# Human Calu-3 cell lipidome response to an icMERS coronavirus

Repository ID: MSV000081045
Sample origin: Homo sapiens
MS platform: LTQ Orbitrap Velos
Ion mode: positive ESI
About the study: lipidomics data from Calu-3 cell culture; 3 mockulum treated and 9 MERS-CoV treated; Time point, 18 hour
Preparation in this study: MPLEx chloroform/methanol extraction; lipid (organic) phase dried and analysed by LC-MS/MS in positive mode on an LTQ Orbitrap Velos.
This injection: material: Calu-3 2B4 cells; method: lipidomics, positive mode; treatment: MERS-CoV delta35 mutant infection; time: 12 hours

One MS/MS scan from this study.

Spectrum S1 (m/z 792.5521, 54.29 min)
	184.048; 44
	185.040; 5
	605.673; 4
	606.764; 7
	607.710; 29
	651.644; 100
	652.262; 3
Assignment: Ion formula probably C45H79NO8P+. Much of the strong signal is not assigned to this ion.
